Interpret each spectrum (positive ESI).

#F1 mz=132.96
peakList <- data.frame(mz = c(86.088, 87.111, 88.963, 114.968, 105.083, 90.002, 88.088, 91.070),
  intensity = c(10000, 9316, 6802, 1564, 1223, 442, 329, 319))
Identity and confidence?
Reads as inorganic or metal-containing ion. A better scan would help confirm this. (p = 0.78). tR 4.3 min.

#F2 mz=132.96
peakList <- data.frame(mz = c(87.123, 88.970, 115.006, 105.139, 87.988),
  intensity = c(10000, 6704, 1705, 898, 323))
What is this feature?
Reads as inorganic or metal-containing ion. A better scan would help confirm this. (p = 0.78). tR 4.4 min.

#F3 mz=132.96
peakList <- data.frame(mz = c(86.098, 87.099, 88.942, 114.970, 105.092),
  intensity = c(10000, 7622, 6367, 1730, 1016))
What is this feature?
Reads as inorganic or metal-containing ion. A better scan would help confirm this. (p = 0.78). tR 4.2 min.

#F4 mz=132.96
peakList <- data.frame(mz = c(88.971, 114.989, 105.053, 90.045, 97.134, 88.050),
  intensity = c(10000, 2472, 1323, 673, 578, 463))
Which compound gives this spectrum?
Reads as inorganic or metal-containing ion. A better scan would help confirm this. (p = 0.78). tR 4.2 min.

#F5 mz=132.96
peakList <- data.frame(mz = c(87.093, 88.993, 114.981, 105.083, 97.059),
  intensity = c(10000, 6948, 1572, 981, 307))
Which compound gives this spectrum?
Reads as inorganic or metal-containing ion. A better scan would help confirm this. (p = 0.78). tR 4.2 min.

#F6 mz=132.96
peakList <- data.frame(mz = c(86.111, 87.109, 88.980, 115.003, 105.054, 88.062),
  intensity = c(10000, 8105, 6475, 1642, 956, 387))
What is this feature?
Reads as inorganic or metal-containing ion. A better scan would help confirm this. (p = 0.78). tR 4.2 min.

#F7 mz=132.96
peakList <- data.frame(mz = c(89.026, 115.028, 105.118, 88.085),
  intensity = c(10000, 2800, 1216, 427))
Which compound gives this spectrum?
Reads as inorganic or metal-containing ion. A better scan would help confirm this. (p = 0.78). tR 4.2 min.

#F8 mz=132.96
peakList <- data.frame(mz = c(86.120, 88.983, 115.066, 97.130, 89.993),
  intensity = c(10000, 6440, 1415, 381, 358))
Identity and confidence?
Reads as inorganic or metal-containing ion. A better scan would help confirm this. (p = 0.78). tR 4.2 min.

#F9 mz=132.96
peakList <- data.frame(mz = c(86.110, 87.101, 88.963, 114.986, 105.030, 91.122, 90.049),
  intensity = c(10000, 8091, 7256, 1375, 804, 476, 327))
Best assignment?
Reads as inorganic or metal-containing ion. A better scan would help confirm this. (p = 0.78). tR 4.3 min.

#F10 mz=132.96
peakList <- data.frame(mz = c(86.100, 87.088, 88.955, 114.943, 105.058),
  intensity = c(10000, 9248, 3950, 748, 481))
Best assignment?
Reads as inorganic or metal-containing ion. A better scan would help confirm this. (p = 0.78). tR 4.4 min.

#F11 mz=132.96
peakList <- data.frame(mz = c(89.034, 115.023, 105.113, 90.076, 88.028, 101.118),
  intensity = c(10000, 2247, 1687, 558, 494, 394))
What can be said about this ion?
Reads as inorganic or metal-containing ion. A better scan would help confirm this. (p = 0.78). tR 4.3 min.

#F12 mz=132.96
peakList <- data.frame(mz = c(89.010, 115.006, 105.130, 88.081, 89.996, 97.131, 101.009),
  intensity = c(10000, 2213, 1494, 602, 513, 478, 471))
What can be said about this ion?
Reads as inorganic or metal-containing ion. A better scan would help confirm this. (p = 0.78). tR 4.1 min.

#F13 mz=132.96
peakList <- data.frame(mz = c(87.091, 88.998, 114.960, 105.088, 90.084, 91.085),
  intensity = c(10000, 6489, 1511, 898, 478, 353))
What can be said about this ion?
Reads as inorganic or metal-containing ion. A better scan would help confirm this. (p = 0.78). tR 4.3 min.

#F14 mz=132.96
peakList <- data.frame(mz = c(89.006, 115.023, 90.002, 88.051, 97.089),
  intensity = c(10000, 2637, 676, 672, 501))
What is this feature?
Reads as inorganic or metal-containing ion. A better scan would help confirm this. (p = 0.78). tR 4.3 min.

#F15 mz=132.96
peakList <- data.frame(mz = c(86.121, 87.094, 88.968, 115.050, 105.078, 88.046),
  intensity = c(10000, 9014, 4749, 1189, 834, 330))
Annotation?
Reads as inorganic or metal-containing ion. A better scan would help confirm this. (p = 0.78). tR 4.4 min.

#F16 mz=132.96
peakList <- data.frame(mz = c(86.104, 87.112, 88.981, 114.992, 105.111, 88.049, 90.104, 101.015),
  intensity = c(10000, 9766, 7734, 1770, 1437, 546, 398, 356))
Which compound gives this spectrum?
Reads as inorganic or metal-containing ion. A better scan would help confirm this. (p = 0.78). tR 4.1 min.

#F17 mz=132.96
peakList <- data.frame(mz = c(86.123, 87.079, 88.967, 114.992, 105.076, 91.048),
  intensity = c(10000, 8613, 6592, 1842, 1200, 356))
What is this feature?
Reads as inorganic or metal-containing ion. A better scan would help confirm this. (p = 0.78). tR 4.1 min.

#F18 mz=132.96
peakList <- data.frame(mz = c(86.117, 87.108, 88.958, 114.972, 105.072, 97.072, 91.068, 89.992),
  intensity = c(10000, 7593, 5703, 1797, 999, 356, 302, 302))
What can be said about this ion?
Reads as inorganic or metal-containing ion. A better scan would help confirm this. (p = 0.78). tR 4.1 min.

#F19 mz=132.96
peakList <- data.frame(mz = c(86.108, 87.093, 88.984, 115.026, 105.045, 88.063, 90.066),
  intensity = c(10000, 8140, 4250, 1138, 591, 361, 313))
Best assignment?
Reads as inorganic or metal-containing ion. A better scan would help confirm this. (p = 0.78). tR 4.4 min.

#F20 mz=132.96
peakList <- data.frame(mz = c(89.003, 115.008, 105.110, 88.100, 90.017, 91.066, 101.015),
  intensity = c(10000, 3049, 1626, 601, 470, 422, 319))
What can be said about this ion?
Reads as inorganic or metal-containing ion. A better scan would help confirm this. (p = 0.78). tR 4.4 min.

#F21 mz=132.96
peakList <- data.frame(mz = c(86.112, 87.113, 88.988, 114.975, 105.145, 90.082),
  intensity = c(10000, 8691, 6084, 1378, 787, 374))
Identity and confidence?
Reads as inorganic or metal-containing ion. A better scan would help confirm this. (p = 0.78). tR 4.3 min.

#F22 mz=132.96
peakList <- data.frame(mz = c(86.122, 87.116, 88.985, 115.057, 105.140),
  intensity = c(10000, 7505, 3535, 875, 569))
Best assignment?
Reads as inorganic or metal-containing ion. A better scan would help confirm this. (p = 0.78). tR 4.4 min.

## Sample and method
Instrument: LTQ Orbitrap Velos (Thermo Scientific)
Preparation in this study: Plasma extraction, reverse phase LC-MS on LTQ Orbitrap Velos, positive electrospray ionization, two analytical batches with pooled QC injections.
Run type: pooled QC
Study: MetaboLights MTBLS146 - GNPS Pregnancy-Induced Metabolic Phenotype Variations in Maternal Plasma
